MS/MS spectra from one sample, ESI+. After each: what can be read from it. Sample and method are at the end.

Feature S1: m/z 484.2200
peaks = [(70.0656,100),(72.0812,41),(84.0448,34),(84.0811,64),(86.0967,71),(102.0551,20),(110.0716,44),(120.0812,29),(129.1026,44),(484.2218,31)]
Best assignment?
Tentative formulas, best first: C24H30N5O6+, score 0.17. Small ions: 120.0812 C8H10N+, 110.0716 C5H8N3+, 102.0551 C4H8NO2+, 86.0967 C5H12N+, 84.0811 C5H10N+, 84.0448 C4H6NO+, 72.0812 C4H10N+, 70.0656 C4H8N+. Often a marker: 120.0812 (phenylalanine immonium), 110.0716 (histidine immonium), 86.0967 (leucine or isoleucine immonium); isomers are possible. tR 2.2 min.

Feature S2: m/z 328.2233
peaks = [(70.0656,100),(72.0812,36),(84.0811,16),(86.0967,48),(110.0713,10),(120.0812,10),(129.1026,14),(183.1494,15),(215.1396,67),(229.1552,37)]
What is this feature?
Tentatively CCC(C)C(NC(=O)C1CCCN1C(=O)C(N)C(C)C)C(=O)O or a related isomer (C16H29N3O4, [M+H]+). Estimated probability 0.52. tR 2.2 min.
Peaks: 229.1552 C11H21N2O3+ (C5H9NO lost) | 215.1396 C10H19N2O3+ | 183.1494 C10H19N2O+ | 120.0812 C8H10N+ | 110.0713 C5H8N3+ | 86.0967 C5H12N+ | 84.0811 C5H10N+ | 72.0812 C4H10N+ | 70.0656 C4H8N+
Structure candidates for C16H29N3O4 [M+H]+, most likely first: Ile-Pro-Val, CCC(C)C(N)C(=O)N1CCCC1C(=O)NC(C(=O)O)C(C)C, p=28% | Leu-Pro-Val, CC(C)CC(N)C(=O)N1CCCC1C(=O)NC(C(=O)O)C(C)C, p=10% | CCC(C)C(NC(=O)C1CCCN1C(=O)C(N)C(C)C)C(=O)O, p=3% | none of these, p=59%

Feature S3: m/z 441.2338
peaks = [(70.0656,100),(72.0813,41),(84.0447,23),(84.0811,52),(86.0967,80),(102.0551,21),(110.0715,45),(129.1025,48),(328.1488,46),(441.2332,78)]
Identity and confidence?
Ion formula probably C18H34N4NaO7+. Estimated probability 0.51. tR 2.2 min.
Peaks: 441.2332 C18H34N4NaO7+ precursor | 328.1488 C12H23N3NaO6+ | 110.0715 C5H8N3+ | 102.0551 C4H8NO2+ | 86.0967 C5H12N+ | 84.0811 C5H10N+ | 84.0447 C4H6NO+ | 72.0813 C4H10N+ | 70.0656 C4H8N+

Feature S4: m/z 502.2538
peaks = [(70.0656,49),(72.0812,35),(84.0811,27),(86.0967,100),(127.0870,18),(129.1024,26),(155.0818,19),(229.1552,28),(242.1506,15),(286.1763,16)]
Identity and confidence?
Likely formula C21H35N5O9 ([M+H]+, ion C21H36N5O9+). Estimated probability 0.90. tR 2.2 min.
Peaks: 286.1763 C13H24N3O4+ | 242.1506 C11H20N3O3+ | 229.1552 C11H21N2O3+ | 155.0818 C7H11N2O2+ | 127.0870 C6H11N2O+ | 86.0967 C5H12N+ | 84.0811 C5H10N+ | 72.0812 C4H10N+ | 70.0656 C4H8N+

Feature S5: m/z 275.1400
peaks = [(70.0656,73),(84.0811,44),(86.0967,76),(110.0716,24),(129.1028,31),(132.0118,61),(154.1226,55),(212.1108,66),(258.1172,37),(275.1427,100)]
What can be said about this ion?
Small ions: 110.0716 C5H8N3+, 86.0967 C5H12N+, 84.0811 C5H10N+, 70.0656 C4H8N+. Often a marker: 110.0716 (histidine immonium), 86.0967 (leucine or isoleucine immonium), 84.0811 (lysine or pipecolate immonium); isomers are possible. tR 2.2 min.

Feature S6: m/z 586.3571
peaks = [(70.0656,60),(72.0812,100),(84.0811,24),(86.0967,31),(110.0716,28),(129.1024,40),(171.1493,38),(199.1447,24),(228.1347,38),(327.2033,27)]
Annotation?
Ion formula probably C26H48N7O8+. Estimated probability 0.71. tR 2.2 min.
Peaks: 228.1347 C10H18N3O3+ | 199.1447 C10H19N2O2+ | 171.1493 C9H19N2O+ | 110.0716 C5H8N3+ | 86.0967 C5H12N+ | 84.0811 C5H10N+ | 72.0812 C4H10N+ | 70.0656 C4H8N+

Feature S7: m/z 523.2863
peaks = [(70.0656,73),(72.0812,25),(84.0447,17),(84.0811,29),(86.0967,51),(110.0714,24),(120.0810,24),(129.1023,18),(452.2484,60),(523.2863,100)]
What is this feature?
Likely formula C22H40N6O7 ([M+Na]+, ion C22H40N6NaO7+). Estimated probability 0.75. tR 2.2 min.
Peaks: 523.2863 C22H40N6NaO7+ precursor | 452.2484 C19H35N5NaO6+ (C3H5NO lost) | 120.0810 C8H10N+ | 110.0714 C5H8N3+ | 86.0967 C5H12N+ | 84.0811 C5H10N+ | 84.0447 C4H6NO+ | 72.0812 C4H10N+ | 70.0656 C4H8N+

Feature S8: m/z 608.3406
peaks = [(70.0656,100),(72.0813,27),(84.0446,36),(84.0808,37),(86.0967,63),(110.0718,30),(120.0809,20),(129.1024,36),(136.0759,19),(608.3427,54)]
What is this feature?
Ion formula probably C26H47N7NaO8+. A better scan would help confirm this. Estimated probability 0.67. tR 2.2 min.
Peaks: 608.3427 C26H47N7NaO8+ precursor | 136.0759 C8H10NO+ | 120.0809 C8H10N+ | 110.0718 C5H8N3+ | 86.0967 C5H12N+ | 84.0808 C5H10N+ | 84.0446 C4H6NO+ | 72.0813 C4H10N+ | 70.0656 C4H8N+

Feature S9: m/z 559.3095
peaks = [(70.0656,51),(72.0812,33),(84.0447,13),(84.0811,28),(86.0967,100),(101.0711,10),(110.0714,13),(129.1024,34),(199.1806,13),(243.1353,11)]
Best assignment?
Ion formula probably C24H43N6O9+. A better scan would help confirm this. Estimated probability 0.89. tR 2.2 min.
Peaks: 199.1806 C11H23N2O+ | 110.0714 C5H8N3+ | 101.0711 C4H9N2O+ | 86.0967 C5H12N+ | 84.0811 C5H10N+ | 84.0447 C4H6NO+ | 72.0812 C4H10N+ | 70.0656 C4H8N+

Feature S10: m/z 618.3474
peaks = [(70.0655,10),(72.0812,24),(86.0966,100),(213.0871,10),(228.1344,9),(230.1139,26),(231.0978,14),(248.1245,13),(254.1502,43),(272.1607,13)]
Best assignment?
Ion formula probably C26H48N7O10+. Estimated probability 0.75. tR 2.3 min.
Peaks: 272.1607 C12H22N3O4+ | 254.1502 C12H20N3O3+ | 248.1245 C9H18N3O5+ | 231.0978 C9H15N2O5+ | 230.1139 C9H16N3O4+ | 228.1344 C10H18N3O3+ | 213.0871 C9H13N2O4+ | 86.0966 C5H12N+ | 72.0812 C4H10N+ | 70.0655 C4H8N+
Structure candidates for C26H47N7O10 [M+H]+, most likely first: CC(C)CC(NC(=O)C(NC(=O)CN)C(C)O)C(=O)NC(C(=O)NC(CCC(N)=O)C(=O)NC(C(=O)O)C(C)O)C(C)C (in silico), p=12% | none of these, p=88%

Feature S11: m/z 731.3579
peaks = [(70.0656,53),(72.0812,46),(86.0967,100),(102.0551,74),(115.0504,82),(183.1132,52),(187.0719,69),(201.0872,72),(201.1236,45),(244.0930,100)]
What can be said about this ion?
Likely formula C30H50N8O13 ([M+H]+, ion C30H51N8O13+). Estimated probability 0.84. tR 2.3 min.
Peaks: 244.0930 C9H14N3O5+ | 201.1236 C9H17N2O3+ | 201.0872 C8H13N2O4+ | 187.0719 C7H11N2O4+ | 183.1132 C9H15N2O2+ | 115.0504 C4H7N2O2+ | 102.0551 C4H8NO2+ | 86.0967 C5H12N+ | 72.0812 C4H10N+ | 70.0656 C4H8N+

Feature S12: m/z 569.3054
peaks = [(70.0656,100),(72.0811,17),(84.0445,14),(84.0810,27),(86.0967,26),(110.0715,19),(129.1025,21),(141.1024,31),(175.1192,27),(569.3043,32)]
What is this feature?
The ion is C24H41N8O8+. A better scan would help confirm this. Estimated probability 0.92. tR 2.3 min.
Peaks: 569.3043 C24H41N8O8+ precursor | 175.1192 C6H15N4O2+ | 141.1024 C7H13N2O+ | 110.0715 C5H8N3+ | 86.0967 C5H12N+ | 84.0810 C5H10N+ | 84.0445 C4H6NO+ | 72.0811 C4H10N+ | 70.0656 C4H8N+

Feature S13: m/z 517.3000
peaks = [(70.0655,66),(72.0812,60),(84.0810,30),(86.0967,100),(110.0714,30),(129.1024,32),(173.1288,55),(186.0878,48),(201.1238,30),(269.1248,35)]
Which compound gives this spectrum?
Likely formula C22H40N6O8 ([M+H]+, ion C22H41N6O8+). A better scan would help confirm this. Estimated probability 0.85. tR 2.3 min.
Peaks: 201.1238 C9H17N2O3+ | 186.0878 C7H12N3O3+ | 173.1288 C8H17N2O2+ | 110.0714 C5H8N3+ | 86.0967 C5H12N+ | 84.0810 C5H10N+ | 72.0812 C4H10N+ | 70.0655 C4H8N+

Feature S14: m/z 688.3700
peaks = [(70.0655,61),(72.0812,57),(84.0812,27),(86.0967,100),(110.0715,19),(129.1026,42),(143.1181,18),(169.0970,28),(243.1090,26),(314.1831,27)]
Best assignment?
Small ions: 143.1181 C7H15N2O+, 110.0715 C5H8N3+, 86.0967 C5H12N+, 84.0812 C5H10N+, 72.0812 C4H10N+, 70.0655 C4H8N+. Often a marker: 110.0715 (histidine immonium), 86.0967 (leucine or isoleucine immonium), 84.0812 (lysine or pipecolate immonium); isomers are possible. tR 2.3 min.

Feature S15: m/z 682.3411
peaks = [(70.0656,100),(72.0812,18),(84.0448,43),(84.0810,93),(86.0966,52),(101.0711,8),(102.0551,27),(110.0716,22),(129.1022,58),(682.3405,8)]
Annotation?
Likely formula C28H49N7O11 ([M+Na]+, ion C28H49N7NaO11+). This ion alone may not settle the call. Estimated probability 0.86. tR 2.3 min.
Peaks: 682.3405 C28H49N7NaO11+ precursor | 110.0716 C5H8N3+ | 102.0551 C4H8NO2+ | 101.0711 C4H9N2O+ | 86.0966 C5H12N+ | 84.0810 C5H10N+ | 84.0448 C4H6NO+ | 72.0812 C4H10N+ | 70.0656 C4H8N+

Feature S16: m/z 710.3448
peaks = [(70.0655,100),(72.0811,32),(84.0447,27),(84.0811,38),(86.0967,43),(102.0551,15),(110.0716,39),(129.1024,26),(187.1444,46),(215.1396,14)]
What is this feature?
Small ions: 110.0716 C5H8N3+, 102.0551 C4H8NO2+, 86.0967 C5H12N+, 84.0811 C5H10N+, 84.0447 C4H6NO+, 72.0811 C4H10N+, 70.0655 C4H8N+. Often a marker: 110.0716 (histidine immonium), 86.0967 (leucine or isoleucine immonium), 84.0811 (lysine or pipecolate immonium); isomers are possible. tR 2.3 min.

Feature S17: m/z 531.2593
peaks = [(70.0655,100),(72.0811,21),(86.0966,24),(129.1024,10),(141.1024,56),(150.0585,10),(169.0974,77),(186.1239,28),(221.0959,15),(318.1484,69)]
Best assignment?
Ion formula probably C22H39N6O7S+. Estimated probability 0.70. tR 2.3 min.
Peaks: 186.1239 C8H16N3O2+ | 169.0974 C8H13N2O2+ | 150.0585 C5H12NO2S+ | 141.1024 C7H13N2O+ | 86.0966 C5H12N+ | 72.0811 C4H10N+ | 70.0655 C4H8N+
Structure candidates for C22H38N6O7S [M+H]+, most likely first: CSCCC(NC(=O)C(C)NC(=O)C1CCCN1C(=O)C(NC(=O)C(N)CC(N)=O)C(C)C)C(=O)O (in silico), p=17% | none of these, p=83%

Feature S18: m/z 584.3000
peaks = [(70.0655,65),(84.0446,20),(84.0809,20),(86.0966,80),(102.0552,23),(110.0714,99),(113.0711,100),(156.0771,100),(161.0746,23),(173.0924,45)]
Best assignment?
Small ions: 173.0924 C7H13N2O3+, 156.0771 C6H10N3O2+, 113.0711 C5H9N2O+, 110.0714 C5H8N3+, 102.0552 C4H8NO2+, 86.0966 C5H12N+, 84.0809 C5H10N+, 84.0446 C4H6NO+, 70.0655 C4H8N+. Often a marker: 110.0714 (histidine immonium), 86.0966 (leucine or isoleucine immonium), 84.0809 (lysine or pipecolate immonium); isomers are possible. tR 2.4 min.

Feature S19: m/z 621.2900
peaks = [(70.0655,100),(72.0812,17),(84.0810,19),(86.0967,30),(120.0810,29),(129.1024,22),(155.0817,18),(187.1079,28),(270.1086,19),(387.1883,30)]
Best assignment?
Likely formula C28H40N6O10 ([M+H]+, ion C28H41N6O10+). A better scan would help confirm this. Estimated probability 0.82. tR 2.4 min.
Peaks: 387.1883 C16H27N4O7+ | 270.1086 C11H16N3O5+ | 187.1079 C8H15N2O3+ | 155.0817 C7H11N2O2+ | 120.0810 C8H10N+ | 86.0967 C5H12N+ | 84.0810 C5H10N+ | 72.0812 C4H10N+ | 70.0655 C4H8N+

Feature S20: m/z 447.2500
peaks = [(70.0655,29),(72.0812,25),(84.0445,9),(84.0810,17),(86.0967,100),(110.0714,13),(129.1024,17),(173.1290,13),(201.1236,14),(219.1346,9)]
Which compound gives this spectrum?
Tentative formulas, best first: C24H35N2O6+, score 0.57. Assuming C24H35N2O6+: peaks explained: 219.1346 C9H19N2O4+, 201.1236 C9H17N2O3+, 173.1290 C8H17N2O2+, 86.0967 C5H12N+, 84.0810 C5H10N+, 84.0445 C4H6NO+, 72.0812 C4H10N+, 70.0655 C4H8N+. tR 2.4 min.

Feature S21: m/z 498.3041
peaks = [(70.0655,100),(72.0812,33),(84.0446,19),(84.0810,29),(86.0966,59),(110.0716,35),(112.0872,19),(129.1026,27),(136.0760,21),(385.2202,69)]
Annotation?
Small ions: 136.0760 C8H10NO+, 112.0872 C5H10N3+, 110.0716 C5H8N3+, 86.0966 C5H12N+, 84.0810 C5H10N+, 84.0446 C4H6NO+, 72.0812 C4H10N+, 70.0655 C4H8N+. Often a marker: 136.0760 (tyrosine immonium), 110.0716 (histidine immonium), 86.0966 (leucine or isoleucine immonium); isomers are possible. tR 2.4 min.

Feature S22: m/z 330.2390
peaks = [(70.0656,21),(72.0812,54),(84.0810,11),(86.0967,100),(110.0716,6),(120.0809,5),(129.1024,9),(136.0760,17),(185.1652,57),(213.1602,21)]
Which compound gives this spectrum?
Likely formula C16H31N3O4 ([M+H]+, ion C16H32N3O4+). Estimated probability 0.99. tR 2.4 min.
Peaks: 213.1602 C11H21N2O2+ | 185.1652 C10H21N2O+ | 136.0760 C8H10NO+ | 120.0809 C8H10N+ | 110.0716 C5H8N3+ | 86.0967 C5H12N+ | 84.0810 C5H10N+ | 72.0812 C4H10N+ | 70.0656 C4H8N+
Structure candidates for C16H31N3O4 [M+H]+, most likely first: Leu-Val-Val, CC(C)CC(N)C(=O)NC(C(=O)NC(C(=O)O)C(C)C)C(C)C, p=11% | Ile-Val-Val, CCC(C)C(N)C(=O)NC(C(=O)NC(C(=O)O)C(C)C)C(C)C, p=5% | Val-Ile-Val, CCC(C)C(NC(=O)C(N)C(C)C)C(=O)NC(C(=O)O)C(C)C, p=5% | Val-Leu-Val, CC(C)CC(NC(=O)C(N)C(C)C)C(=O)NC(C(=O)O)C(C)C, p=3% | none of these, p=76%

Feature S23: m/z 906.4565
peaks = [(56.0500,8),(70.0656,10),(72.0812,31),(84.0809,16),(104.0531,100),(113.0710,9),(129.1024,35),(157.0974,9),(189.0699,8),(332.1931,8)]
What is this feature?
Small ions: 157.0974 C7H13N2O2+, 113.0710 C5H9N2O+, 84.0809 C5H10N+, 72.0812 C4H10N+, 70.0656 C4H8N+, 56.0500 C3H6N+. Often a marker: 84.0809 (lysine or pipecolate immonium); isomers are possible. tR 2.4 min.

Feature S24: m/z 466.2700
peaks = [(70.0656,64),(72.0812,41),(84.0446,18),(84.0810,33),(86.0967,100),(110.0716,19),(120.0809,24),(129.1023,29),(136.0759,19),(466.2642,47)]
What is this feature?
Tentative formulas, best first: C27H36N3O4+, score 0.61. If right, neutral C27H35N3O4, [M+H]+. Assuming C27H36N3O4+: main product ions: 136.0759 C8H10NO+, 120.0809 C8H10N+, 110.0716 C5H8N3+, 86.0967 C5H12N+, 84.0810 C5H10N+, 84.0446 C4H6NO+, 72.0812 C4H10N+, 70.0656 C4H8N+. tR 2.4 min.

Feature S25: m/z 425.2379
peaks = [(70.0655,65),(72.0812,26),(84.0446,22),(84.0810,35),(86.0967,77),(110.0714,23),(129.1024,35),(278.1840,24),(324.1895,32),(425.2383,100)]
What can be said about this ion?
Ion formula probably C18H34N4NaO6+. Estimated probability 0.53. tR 2.4 min.
Peaks: 425.2383 C18H34N4NaO6+ precursor | 324.1895 C14H27N3NaO4+ | 278.1840 C13H25N3NaO2+ | 110.0714 C5H8N3+ | 86.0967 C5H12N+ | 84.0810 C5H10N+ | 84.0446 C4H6NO+ | 72.0812 C4H10N+ | 70.0655 C4H8N+

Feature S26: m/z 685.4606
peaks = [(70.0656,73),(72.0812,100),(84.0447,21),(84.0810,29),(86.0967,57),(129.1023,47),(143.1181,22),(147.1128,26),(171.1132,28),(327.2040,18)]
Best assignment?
Likely formula C32H60N8O8 ([M+H]+, ion C32H61N8O8+). Estimated probability 0.81. tR 2.5 min.
Peaks: 171.1132 C8H15N2O2+ | 147.1128 C6H15N2O2+ | 143.1181 C7H15N2O+ | 86.0967 C5H12N+ | 84.0810 C5H10N+ | 84.0447 C4H6NO+ | 72.0812 C4H10N+ | 70.0656 C4H8N+

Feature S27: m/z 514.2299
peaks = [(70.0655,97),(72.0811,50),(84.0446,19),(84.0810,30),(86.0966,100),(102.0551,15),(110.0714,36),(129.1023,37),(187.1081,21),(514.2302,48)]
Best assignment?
Ion formula probably C24H36NO11+. This spectrum alone may not be enough to confirm it. Estimated probability 0.55. tR 2.5 min.

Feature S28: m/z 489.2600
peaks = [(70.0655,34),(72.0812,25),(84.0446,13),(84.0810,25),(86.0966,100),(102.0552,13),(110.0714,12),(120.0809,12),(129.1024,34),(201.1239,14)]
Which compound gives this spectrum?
Tentative formulas, best first: C26H37N2O7+, score 0.62. Assuming C26H37N2O7+: main product ions: 201.1239 C9H17N2O3+, 120.0809 C8H10N+, 102.0552 C4H8NO2+, 86.0966 C5H12N+, 84.0810 C5H10N+, 84.0446 C4H6NO+, 72.0812 C4H10N+, 70.0655 C4H8N+. tR 2.5 min.

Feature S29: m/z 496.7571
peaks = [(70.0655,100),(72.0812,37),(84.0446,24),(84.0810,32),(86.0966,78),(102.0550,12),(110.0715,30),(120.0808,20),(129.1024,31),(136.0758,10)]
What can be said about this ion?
Small ions: 136.0758 C8H10NO+, 120.0808 C8H10N+, 110.0715 C5H8N3+, 102.0550 C4H8NO2+, 86.0966 C5H12N+, 84.0810 C5H10N+, 84.0446 C4H6NO+, 72.0812 C4H10N+, 70.0655 C4H8N+. Often a marker: 120.0808 (phenylalanine immonium), 110.0715 (histidine immonium), 86.0966 (leucine or isoleucine immonium); isomers are possible. tR 2.5 min.

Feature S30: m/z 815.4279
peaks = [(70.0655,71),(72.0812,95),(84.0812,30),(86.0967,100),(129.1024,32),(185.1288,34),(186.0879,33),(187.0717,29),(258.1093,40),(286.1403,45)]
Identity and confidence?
Ion formula probably C34H59N10O13+. Estimated probability 0.69. tR 2.5 min.
Peaks: 286.1403 C12H20N3O5+ | 187.0717 C7H11N2O4+ | 186.0879 C7H12N3O3+ | 185.1288 C9H17N2O2+ | 86.0967 C5H12N+ | 84.0812 C5H10N+ | 72.0812 C4H10N+ | 70.0655 C4H8N+

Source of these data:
Sample origin: Mus musculus
Acquired on: Q Exactive
Extract: methanol-water (1:1)
Method: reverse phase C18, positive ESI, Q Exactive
Data set: ABX 3D Mouse Plates 1-16
Tags: 3DMouse
